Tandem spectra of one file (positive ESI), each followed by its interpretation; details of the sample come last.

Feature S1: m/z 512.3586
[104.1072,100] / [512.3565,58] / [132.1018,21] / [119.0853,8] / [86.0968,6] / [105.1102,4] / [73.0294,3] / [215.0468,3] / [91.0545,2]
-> Tentatively LDGCC 18:3, CCC=CCC=CCC=CCCCCCCCC(=O)OCC(O)COC(OCC[N+](C)(C)C)C(=O)[O-] or a related isomer (C28H49NO7, [M+H]+). A better scan would help confirm this. Retention 12.7 min.
Peak assignments: 86.0968 = C5H12N+; 104.1072 = C5H14NO+; 119.0853 = C9H11+; 132.1018 = C6H14NO2+; 512.3565 = C28H50NO7+ precursor
Ranked candidates for C28H49NO7 [M+H]+: LDGCC 18:3, CCC=CCC=CCC=CCCCCCCCC(=O)OCC(O)COC(OCC[N+](C)(C)C)C(=O)[O-]: 0.57; other: 0.43

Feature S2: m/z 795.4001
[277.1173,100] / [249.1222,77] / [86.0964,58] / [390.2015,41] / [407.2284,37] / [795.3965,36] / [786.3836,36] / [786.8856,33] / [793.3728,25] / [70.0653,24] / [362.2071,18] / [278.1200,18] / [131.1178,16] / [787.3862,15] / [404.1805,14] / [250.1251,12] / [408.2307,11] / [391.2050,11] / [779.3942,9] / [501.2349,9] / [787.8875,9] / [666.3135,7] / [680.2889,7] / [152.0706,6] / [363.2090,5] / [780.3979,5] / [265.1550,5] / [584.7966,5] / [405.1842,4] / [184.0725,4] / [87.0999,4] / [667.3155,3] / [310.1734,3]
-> Small ions: 152.0706 C8H10NO2+, 86.0964 C5H12N+, 70.0653 C4H8N+. No formula scored well. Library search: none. Retention 9.4 min.

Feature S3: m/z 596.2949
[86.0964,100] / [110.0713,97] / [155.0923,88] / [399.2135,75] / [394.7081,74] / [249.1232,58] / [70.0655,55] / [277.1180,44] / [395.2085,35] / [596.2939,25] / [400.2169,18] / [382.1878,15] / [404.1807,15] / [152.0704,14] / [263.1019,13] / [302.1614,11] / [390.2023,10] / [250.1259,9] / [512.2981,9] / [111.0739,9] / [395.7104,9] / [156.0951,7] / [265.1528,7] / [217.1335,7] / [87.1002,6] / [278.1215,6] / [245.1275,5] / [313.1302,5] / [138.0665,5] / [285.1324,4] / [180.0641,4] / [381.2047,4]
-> Small ions: 155.0923 C6H11N4O+, 110.0713 C5H8N3+, 86.0964 C5H12N+, 70.0655 C4H8N+. No formula scored well. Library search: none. Retention 7.9 min.

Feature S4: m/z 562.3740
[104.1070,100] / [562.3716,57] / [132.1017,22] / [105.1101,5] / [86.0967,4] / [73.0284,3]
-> Tentatively LDGCC 22:6, CCC=CCC=CCC=CCC=CCC=CCC=CCCC(=O)OCC(O)COC(OCC[N+](C)(C)C)C(=O)[O-] or a related isomer (C32H51NO7, [M+H]+). Retention 13.1 min.
Peak assignments: 86.0967 = C5H12N+; 104.1070 = C5H14NO+; 132.1017 = C6H14NO2+; 562.3716 = C32H52NO7+ precursor
Ranked candidates for C32H51NO7 [M+H]+: LDGCC 22:6, CCC=CCC=CCC=CCC=CCC=CCC=CCCC(=O)OCC(O)COC(OCC[N+](C)(C)C)C(=O)[O-]: 0.66; CCC=CCC=CCC=CCC=CCC=CCC=CCCC(=O)OC(CO)COC(OCC[N+](C)(C)C)C(=O)[O-] (in silico): 0.03; other: 0.31

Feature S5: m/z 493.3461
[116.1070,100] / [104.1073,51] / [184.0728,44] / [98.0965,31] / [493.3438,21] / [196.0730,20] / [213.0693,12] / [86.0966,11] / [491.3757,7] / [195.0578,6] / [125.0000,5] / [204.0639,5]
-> Small ions: 116.1070 C6H14NO+, 104.1073 C5H14NO+, 98.0965 C6H12N+, 86.0966 C5H12N+. No formula scored well. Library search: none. Retention 13.1 min.

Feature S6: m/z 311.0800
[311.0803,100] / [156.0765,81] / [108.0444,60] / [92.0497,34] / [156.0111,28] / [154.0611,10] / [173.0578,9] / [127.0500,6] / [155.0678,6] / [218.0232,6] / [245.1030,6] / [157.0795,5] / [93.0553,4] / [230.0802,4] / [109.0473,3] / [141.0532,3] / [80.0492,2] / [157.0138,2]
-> [M+H]+ of C12H14N4O4S, probably Sulfadimethoxine, COc1cc(NS(=O)(=O)c2ccc(N)cc2)nc(OC)n1. Retention 7.0 min.
Peak assignments: 92.0497 = C6H6N+ (*c1ccc(N)cc1); 108.0444 = C6H6NO+; 127.0500 = C5H7N2O2+ (C7H8N2O2S lost); 154.0611 = C6H8N3O2+ (*Nc1cc(OC)nc(OC)n1); 156.0111 = C6H6NO2S+ (*S(=O)(=O)c1ccc(N)cc1); 156.0765 = C6H10N3O2+ (*Nc1cc(OC)nc(OC)n1); 173.0578 = C9H7N3O+•; 218.0232 = C6H8N3O4S+ (*S(=O)(=O)Nc1cc(OC)nc(OC)n1); 245.1030 = C12H13N4O2+ (H2O2S lost); 311.0803 = C12H15N4O4S+ precursor
Ranked candidates for C12H14N4O4S [M+H]+: Sulfadimethoxine, COc1cc(NS(=O)(=O)c2ccc(N)cc2)nc(OC)n1: 0.79; sulphamoprine, COc1cc(OC)nc(NS(=O)(=O)c2ccc(N)cc2)n1: 0.09; Sulfadoxine, COc1ncnc(NS(=O)(=O)c2ccc(N)cc2)c1OC: 0.05; other: 0.07

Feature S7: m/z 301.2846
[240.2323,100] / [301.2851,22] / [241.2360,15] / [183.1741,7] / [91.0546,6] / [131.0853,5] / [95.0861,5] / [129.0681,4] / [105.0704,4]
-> [M+H]+ of C17H36N2O2; probably lauramidopropyl dimethylamine oxide, CCCCCCCCCCCC(=O)NCCC[N+](C)(C)[O-] or a near isomer. Class: Fatty Acyls. Retention 10.7 min.
Peak assignments: 91.0546 = C7H7+; 95.0861 = C7H11+; 105.0704 = C8H9+ (C9H28N2O2 lost); 131.0853 = C10H11+ (C7H26N2O2 lost); 183.1741 = C12H23O+ (C5H14N2O lost); 240.2323 = C15H30NO+ (C2H7NO lost); 301.2851 = C17H37N2O2+ precursor
Ranked candidates for C17H36N2O2 [M+H]+: lauramidopropyl dimethylamine oxide, CCCCCCCCCCCC(=O)NCCC[N+](C)(C)[O-]: 0.75; other: 0.25

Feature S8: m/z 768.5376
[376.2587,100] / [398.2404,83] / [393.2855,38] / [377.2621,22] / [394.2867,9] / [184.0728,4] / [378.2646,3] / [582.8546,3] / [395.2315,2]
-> Tentatively CC(C)(C)C(=O)Nc1cc(NC(=O)C(C)(C)C)cc(NC(=O)C(C)(C)C)c1 (C21H33N3O3, [2M+NH4]+). Class: Benzene and substituted derivatives. Another ion of the same compound would help confirm this. Retention 10.4 min.
Peak assignments: 376.2587 = C21H34N3O3+; 393.2855 = C21H37N4O3+; 398.2404 = C18H32N5O5+

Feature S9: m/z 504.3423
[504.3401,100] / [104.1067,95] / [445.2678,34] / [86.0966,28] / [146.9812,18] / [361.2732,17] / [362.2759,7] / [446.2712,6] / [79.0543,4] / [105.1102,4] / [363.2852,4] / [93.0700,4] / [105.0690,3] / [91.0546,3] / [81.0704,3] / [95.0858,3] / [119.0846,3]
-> Tentatively the lipid LPC O-16:0 (C24H52NO6P, [M+Na]+). Retention 13.0 min.
Peak assignments: 79.0543 = C6H7+; 86.0966 = C5H12N+; 93.0700 = C7H9+; 104.1067 = C5H14NO+; 146.9812 = C2H5NaO4P+; 445.2678 = C21H43NaO6P+ (C3H9N lost); 504.3401 = C24H52NNaO6P+ precursor

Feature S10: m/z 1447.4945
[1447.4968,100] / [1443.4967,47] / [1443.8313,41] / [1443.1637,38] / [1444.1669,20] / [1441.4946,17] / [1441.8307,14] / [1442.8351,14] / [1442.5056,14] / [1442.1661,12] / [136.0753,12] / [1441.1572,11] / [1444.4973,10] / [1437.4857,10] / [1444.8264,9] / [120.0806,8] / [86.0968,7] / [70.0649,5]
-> Small ions: 120.0806 C8H10N+, 86.0968 C5H12N+, 70.0649 C4H8N+. No formula scored well. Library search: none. Retention 7.3 min.

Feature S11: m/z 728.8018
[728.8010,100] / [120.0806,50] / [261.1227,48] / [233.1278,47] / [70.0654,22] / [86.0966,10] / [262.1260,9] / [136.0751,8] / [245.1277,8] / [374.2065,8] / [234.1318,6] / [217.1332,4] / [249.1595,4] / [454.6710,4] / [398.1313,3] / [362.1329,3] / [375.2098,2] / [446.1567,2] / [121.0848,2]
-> Small ions: 120.0806 C8H10N+, 86.0966 C5H12N+, 70.0654 C4H8N+. No formula scored well. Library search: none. Retention 7.7 min.

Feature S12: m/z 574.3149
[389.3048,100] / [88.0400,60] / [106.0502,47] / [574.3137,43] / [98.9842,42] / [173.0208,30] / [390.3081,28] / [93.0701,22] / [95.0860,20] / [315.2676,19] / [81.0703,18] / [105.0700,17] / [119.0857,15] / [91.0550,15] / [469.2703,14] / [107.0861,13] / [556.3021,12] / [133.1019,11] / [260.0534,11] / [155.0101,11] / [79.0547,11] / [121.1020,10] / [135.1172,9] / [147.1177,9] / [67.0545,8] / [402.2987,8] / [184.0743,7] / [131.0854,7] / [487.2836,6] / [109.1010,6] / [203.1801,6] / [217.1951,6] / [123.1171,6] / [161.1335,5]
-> Tentatively the lipid LPS 22:4 (C28H48NO9P, [M+H]+). Retention 12.9 min.
Peak assignments: 67.0545 = C5H7+; 79.0547 = C6H7+; 81.0703 = C6H9+; 88.0400 = C3H6NO2+; 91.0550 = C7H7+; 93.0701 = C7H9+; 95.0860 = C7H11+; 98.9842 = H4O4P+; 105.0700 = C8H9+; 106.0502 = C3H8NO3+; 107.0861 = C8H11+; 109.1010 = C8H13+; 119.0857 = C9H11+; 121.1020 = C9H13+; 123.1171 = C9H15+; 131.0854 = C10H11+; 133.1019 = C10H13+; 135.1172 = C10H15+; 147.1177 = C11H15+; 155.0101 = C3H8O5P+; 161.1335 = C12H17+; 173.0208 = C3H10O6P+; 203.1801 = C15H23+; 217.1951 = C16H25+; 260.0534 = C6H15NO8P+; 315.2676 = C22H35O+; 389.3048 = C25H41O3+ (C3H8NO6P lost); 402.2987 = C25H40NO3+ (C3H9O6P lost); 469.2703 = C25H42O6P+ (C3H7NO3 lost); 487.2836 = C25H44O7P+ (C3H5NO2 lost); 556.3021 = C28H47NO8P+ (H2O lost); 574.3137 = C28H49NO9P+ precursor

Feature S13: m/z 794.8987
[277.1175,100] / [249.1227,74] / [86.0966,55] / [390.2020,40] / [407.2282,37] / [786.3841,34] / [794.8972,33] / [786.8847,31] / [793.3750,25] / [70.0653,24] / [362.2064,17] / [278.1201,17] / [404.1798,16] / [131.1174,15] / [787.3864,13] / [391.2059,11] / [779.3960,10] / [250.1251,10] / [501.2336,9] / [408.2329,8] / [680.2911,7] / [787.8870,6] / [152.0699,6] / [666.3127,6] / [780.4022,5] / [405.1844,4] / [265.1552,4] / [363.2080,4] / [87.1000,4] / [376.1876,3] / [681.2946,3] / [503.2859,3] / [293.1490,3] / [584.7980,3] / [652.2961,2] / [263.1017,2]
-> Small ions: 86.0966 C5H12N+, 70.0653 C4H8N+. No formula scored well. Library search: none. Retention 9.5 min.

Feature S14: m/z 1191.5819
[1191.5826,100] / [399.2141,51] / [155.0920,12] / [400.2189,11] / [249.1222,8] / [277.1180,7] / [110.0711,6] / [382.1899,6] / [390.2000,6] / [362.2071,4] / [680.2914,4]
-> Best ion formula, uncertain: C60H79N12O14+. Retention 8.0 min.
Peak assignments: 110.0711 = C5H8N3+; 155.0920 = C6H11N4O+; 249.1222 = C11H15N5O2+•; 277.1180 = C14H17N2O4+; 362.2071 = C19H28N3O4+; 1191.5826 = C60H79N12O14+ precursor

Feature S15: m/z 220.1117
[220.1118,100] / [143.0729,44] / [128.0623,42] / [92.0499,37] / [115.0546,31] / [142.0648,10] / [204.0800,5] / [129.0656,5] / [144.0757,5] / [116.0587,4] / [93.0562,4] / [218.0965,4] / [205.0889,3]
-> [M+H]+ of C16H13N, probably N-phenyl-2H-naphthalen-1-imine, C1=Cc2ccccc2C(=Nc2ccccc2)C1. Class: Naphthalenes. Retention 12.9 min.
Peak assignments: 92.0499 = C6H6N+ (C10H8 lost); 115.0546 = C9H7+ (C7H7N lost); 128.0623 = C10H8+•; 142.0648 = C10H8N+ (*N=C1CC=Cc2ccccc21); 143.0729 = C10H9N+•; 204.0800 = C15H10N+ (CH4 lost); 220.1118 = C16H14N+ precursor
Ranked candidates for C16H13N [M+H]+: N-phenyl-2H-naphthalen-1-imine, C1=Cc2ccccc2C(=Nc2ccccc2)C1: 0.72; N-phenyl-1H-naphthalen-2-imine, C1=Cc2ccccc2CC1=Nc1ccccc1: 0.06; other: 0.22

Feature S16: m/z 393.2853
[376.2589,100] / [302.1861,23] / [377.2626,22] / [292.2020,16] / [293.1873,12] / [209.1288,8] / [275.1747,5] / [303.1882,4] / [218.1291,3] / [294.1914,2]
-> Tentatively CC(C)(C)C(=O)Nc1cc(NC(=O)C(C)(C)C)cc(NC(=O)C(C)(C)C)c1 (C21H33N3O3, [M+NH4]+). Retention 10.5 min.
Peak assignments: 209.1288 = C11H17N2O2+ (C10H20N2O lost); 275.1747 = C16H23N2O2+ (C5H14N2O lost); 292.2020 = C16H26N3O2+ (C5H11NO lost); 293.1873 = C16H25N2O3+ (C5H12N2 lost); 376.2589 = C21H34N3O3+ (NH3 lost)
Ranked candidates for C21H33N3O3 [M+NH4]+: CC(C)(C)C(=O)Nc1cc(NC(=O)C(C)(C)C)cc(NC(=O)C(C)(C)C)c1: 0.67; N-[3,5-bis(2-methylbutanoylamino)phenyl]-2-methylbutanamide, CCC(C)C(=O)Nc1cc(NC(=O)C(C)CC)cc(NC(=O)C(C)CC)c1: 0.05; other: 0.28

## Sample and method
Source: Orbicella faveolata
Instrument: impact II
Preparation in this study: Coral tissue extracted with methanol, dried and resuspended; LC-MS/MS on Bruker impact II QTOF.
Health: healthy (SCTLD absent)
Time: Winter
Treatment: amoxicillin
Material: coral tissue extract
Setting: Looe
Study: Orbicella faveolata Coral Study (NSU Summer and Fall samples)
